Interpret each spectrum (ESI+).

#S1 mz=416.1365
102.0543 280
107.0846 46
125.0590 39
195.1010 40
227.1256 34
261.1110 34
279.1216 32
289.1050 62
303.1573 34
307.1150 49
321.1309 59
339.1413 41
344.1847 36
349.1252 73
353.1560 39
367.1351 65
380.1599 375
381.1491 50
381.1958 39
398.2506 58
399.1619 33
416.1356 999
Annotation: Neutral losses: HCl to 380.1599. Small ions: 125.0590 C7H9O2+, 107.0846 C8H11+, 102.0543 C4H8NO2+. RT 383 s.

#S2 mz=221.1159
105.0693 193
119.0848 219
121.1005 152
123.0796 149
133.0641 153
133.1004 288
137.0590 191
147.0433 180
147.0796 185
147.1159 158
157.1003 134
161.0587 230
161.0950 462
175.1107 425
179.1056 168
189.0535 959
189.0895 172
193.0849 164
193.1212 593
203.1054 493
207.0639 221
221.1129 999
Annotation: Neutral losses: H2O to 203.1054, CO to 193.1212, CH2O2 to 175.1107, C2H4O2 to 161.0950. Small ions: 157.1003 C12H13+, 147.1159 C11H15+, 137.0590 C8H9O2+, 133.1004 C10H13+, 123.0796 C8H11O+, 121.1005 C9H13+, 119.0848 C9H11+, 105.0693 C8H9+. RT 384 s.

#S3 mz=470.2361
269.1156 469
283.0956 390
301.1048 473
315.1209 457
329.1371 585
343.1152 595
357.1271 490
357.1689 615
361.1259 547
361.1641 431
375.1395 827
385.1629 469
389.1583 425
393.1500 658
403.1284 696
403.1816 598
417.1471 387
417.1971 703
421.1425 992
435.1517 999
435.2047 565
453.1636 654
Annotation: The ion is C23H36NO9+. Much of the strong signal is not assigned to this ion. RT 386 s.

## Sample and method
Listed for the study as a whole: environmental samples, Synechococcus
Acquired on: Q Exactive Plus
Preparation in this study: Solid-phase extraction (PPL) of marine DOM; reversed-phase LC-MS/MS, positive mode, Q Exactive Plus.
Run details: method: positive mode MS2, Q Exactive Plus; material: marine dissolved organic matter
Study: DOM Inter-Laboratory-LCMS-2021-Lab030
